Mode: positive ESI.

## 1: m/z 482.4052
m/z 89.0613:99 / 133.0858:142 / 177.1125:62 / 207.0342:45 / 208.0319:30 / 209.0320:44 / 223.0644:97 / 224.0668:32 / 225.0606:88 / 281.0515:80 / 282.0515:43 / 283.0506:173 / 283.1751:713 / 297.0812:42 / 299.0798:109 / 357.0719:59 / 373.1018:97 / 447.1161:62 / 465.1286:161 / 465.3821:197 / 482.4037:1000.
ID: Likely formula C25H52O7 ([M+NH4]+, ion C25H56NO7+). A better scan would help confirm this. Estimated probability 0.87. Retention 2.1 min.
Possible structures for C25H52O7 [M+NH4]+ (probability): CCCCCCCCCCCCCOCCOCCOCCOCCOCCOCCO 0.23; CCCCCCCCCCCC(C)OCCOCCOCCOCCOCCOCCO (in silico) 0.04; something else 0.73

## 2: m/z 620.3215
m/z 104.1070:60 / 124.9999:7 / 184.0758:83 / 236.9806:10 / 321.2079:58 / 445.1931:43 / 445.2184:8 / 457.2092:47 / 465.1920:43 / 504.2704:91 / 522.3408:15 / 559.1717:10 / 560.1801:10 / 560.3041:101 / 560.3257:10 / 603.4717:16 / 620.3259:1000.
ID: Losses from the precursor: C2H4O2 to 560.3041. Small ions: 104.1070 C5H14NO+. Often a marker: 104.1070 (choline); isomers are possible. Tentative formulas, best first: C29H51NO11P+ (85% of fragment height). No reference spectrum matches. Retention 1.8 min.

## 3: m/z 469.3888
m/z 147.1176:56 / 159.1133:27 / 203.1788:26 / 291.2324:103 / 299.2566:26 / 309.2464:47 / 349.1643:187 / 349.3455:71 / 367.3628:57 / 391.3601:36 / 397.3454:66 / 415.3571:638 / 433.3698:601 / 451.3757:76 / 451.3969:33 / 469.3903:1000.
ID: Losses from the precursor: 2 H2O to 433.3698, 3 H2O to 415.3571. Fragments: 433.3698 C28H49O3+, 415.3571 C28H47O2+. Likely formula C28H52O5 ([M+H]+, ion C28H53O5+). Estimated probability 0.85. Retention 1.5 min.

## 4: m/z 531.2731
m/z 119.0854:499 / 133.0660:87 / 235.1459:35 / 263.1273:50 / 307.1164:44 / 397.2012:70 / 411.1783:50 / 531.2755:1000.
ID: Ion formula probably C33H39O6+. Another ion of the same compound would help confirm this. Estimated probability 0.84. Retention 2.0 min.

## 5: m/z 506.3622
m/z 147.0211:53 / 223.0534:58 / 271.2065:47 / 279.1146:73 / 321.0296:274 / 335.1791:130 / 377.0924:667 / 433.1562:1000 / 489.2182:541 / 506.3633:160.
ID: Main product ions: 271.2065 C19H27O+, 147.0211 C5H8O3P+. Ion formula probably C26H53NO6P+. Much of the strong signal is not assigned to this ion. Retention 2.0 min.

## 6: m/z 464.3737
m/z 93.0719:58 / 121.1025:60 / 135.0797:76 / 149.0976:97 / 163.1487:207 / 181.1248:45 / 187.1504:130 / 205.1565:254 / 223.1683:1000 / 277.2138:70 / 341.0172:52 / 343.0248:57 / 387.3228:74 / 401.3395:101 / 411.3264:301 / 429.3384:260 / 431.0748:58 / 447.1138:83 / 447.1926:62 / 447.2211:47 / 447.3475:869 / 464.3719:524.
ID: Losses from the precursor: NH3 to 447.3475, H2O + NH3 to 429.3384. Assigned ions: 447.3475 C28H47O4+, 411.3264 C28H43O2+, 223.1683 C14H23O2+. Likely formula C28H46O4 ([M+NH4]+, ion C28H50NO4+). Estimated probability 0.76. Retention 1.6 min.

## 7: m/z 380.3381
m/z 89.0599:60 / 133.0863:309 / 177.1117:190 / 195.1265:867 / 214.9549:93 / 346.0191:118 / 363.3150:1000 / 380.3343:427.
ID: Ion formula C20H46NO5+; adduct and structure open. Retention 1.7 min.

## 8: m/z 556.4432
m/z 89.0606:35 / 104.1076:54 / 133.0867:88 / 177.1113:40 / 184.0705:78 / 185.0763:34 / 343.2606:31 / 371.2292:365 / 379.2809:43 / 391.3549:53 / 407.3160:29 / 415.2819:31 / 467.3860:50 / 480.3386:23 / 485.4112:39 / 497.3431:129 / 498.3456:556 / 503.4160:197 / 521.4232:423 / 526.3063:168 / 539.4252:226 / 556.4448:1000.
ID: Ion formula C28H62NO9+; adduct and structure open. A better scan would help confirm this. Retention 1.5 min.

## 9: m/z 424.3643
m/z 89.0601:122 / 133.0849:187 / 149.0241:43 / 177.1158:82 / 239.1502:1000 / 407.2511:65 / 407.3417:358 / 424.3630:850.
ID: [M+NH4]+ of C22H46O6; probably Laureth-5, CCCCCCCCCCCCOCCOCCOCCOCCOCCO or a near isomer. Class: Organooxygen compounds. A better scan would help confirm this. Estimated probability 0.72. Retention 1.7 min.
Possible structures for C22H46O6 [M+NH4]+ (probability): Laureth-5, CCCCCCCCCCCCOCCOCCOCCOCCOCCO 0.72; CCCCCCCC(C)CCCOCCOCCOCCOCCOCCO 0.03; CCCCCCCCCC(C)COCCOCCOCCOCCOCCO 0.03; CCCCCCCCC(C)CCOCCOCCOCCOCCOCCO 0.03; something else 0.19

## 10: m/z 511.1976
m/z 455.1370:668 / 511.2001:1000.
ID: Losses from the precursor: C4H8 to 455.1370. Likely formula C23H38O7P2 ([M+Na]+, ion C23H38NaO7P2+). Another ion of the same compound would help confirm this. Estimated probability 0.76. Retention 2.1 min.

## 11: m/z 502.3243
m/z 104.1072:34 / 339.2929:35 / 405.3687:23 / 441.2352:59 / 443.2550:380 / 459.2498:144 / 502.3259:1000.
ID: Main product ions: 443.2550 C21H41NaO6P+, 104.1072 C5H14NO+. Probably LPC O-16:1, C24H50NO6P, as [M+Na]+. Estimated probability 0.83. Retention 1.8 min.

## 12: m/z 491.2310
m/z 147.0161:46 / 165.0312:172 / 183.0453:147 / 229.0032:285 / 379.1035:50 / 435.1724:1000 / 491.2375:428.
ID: Fragment formulas: 435.1724 C19H33O7P2+, 229.0032 C5H11O6P2+, 165.0312 C5H10O4P+. Ion formula probably C23H41O7P2+. Estimated probability 0.59. Retention 1.7 min.

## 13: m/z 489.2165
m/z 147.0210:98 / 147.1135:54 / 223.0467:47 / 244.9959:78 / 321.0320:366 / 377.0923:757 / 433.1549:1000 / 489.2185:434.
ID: Losses from the precursor: C4H8 to 433.1549. Ion formula probably C23H39O7P2+. Another ion of the same compound would help confirm this. Estimated probability 0.76. Retention 2.1 min.

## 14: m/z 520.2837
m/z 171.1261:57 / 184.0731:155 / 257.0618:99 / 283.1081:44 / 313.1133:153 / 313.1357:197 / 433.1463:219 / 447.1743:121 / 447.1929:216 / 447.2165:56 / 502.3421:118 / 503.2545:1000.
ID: Tentative formulas, best first: C30H38N3O5+ (67% of fragment height). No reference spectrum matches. Retention 2.1 min.

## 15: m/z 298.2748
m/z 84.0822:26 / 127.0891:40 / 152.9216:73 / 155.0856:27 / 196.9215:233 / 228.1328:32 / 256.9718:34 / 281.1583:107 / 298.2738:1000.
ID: Ion formula probably C18H36NO2+. Retention 1.8 min.

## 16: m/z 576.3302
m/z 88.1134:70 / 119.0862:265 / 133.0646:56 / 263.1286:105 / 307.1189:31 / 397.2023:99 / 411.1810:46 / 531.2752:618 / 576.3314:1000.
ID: Losses from the precursor: C2H7N to 531.2752. Small ions: 119.0862 C9H11+. Tentative formulas, best first: C28H51NO9P+ (92% of fragment height); C35H46NO6+ (92% of fragment height). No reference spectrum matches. Retention 2.0 min.

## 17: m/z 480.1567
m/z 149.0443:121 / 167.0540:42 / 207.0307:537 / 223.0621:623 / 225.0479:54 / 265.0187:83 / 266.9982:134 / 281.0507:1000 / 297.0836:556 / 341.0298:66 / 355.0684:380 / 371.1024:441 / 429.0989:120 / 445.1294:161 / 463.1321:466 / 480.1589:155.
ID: Losses from the precursor: NH3 to 463.1321. No formula scored well. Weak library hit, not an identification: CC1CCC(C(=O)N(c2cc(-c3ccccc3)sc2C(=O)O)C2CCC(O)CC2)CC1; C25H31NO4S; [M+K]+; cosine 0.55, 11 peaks. Retention 2.1 min.

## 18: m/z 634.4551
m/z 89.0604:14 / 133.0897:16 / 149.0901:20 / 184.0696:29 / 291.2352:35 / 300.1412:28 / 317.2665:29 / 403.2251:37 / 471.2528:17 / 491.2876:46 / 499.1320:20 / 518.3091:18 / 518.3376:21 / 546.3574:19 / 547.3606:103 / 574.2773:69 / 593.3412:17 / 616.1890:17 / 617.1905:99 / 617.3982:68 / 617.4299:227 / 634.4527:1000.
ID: Losses from the precursor: NH3 to 617.4299. Ion formula probably C33H64NO10+. A better scan would help confirm this. Retention 1.5 min.

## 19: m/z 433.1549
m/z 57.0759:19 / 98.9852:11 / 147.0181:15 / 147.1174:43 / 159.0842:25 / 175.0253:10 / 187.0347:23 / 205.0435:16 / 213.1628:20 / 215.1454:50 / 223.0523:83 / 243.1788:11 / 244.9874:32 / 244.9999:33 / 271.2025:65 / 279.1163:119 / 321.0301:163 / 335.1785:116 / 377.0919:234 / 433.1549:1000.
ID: Losses from the precursor: C4H8 to 377.0919, H3PO4 to 335.1785. Small ions: 147.1174 C11H15+. No formula scored well. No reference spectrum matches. Retention 2.1 min.

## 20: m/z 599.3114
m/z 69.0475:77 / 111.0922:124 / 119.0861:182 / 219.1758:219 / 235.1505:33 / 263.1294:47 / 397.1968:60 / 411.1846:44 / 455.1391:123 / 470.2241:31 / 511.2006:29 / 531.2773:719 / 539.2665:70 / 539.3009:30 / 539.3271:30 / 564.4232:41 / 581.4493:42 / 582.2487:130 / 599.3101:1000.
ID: Small ions: 119.0861 C9H11+, 111.0922 C6H11N2+. No formula scored well. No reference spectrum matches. Retention 2.1 min.

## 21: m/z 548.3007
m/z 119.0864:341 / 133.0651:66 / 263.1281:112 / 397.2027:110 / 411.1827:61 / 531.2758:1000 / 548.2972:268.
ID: Losses from the precursor: NH3 to 531.2758. Likely formula C33H38O6 ([M+NH4]+, ion C33H42NO6+). Estimated probability 0.90. Retention 2.1 min.

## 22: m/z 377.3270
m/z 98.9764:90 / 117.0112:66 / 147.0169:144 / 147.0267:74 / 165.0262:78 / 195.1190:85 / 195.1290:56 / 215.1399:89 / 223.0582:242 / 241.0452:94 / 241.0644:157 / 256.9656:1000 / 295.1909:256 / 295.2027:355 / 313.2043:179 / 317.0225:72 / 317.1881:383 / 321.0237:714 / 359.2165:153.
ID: Ion formula probably C21H45O5+. A better scan would help confirm this. Retention 2.1 min.

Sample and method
Method: positive ion mode
Run type: pooled QC
Project: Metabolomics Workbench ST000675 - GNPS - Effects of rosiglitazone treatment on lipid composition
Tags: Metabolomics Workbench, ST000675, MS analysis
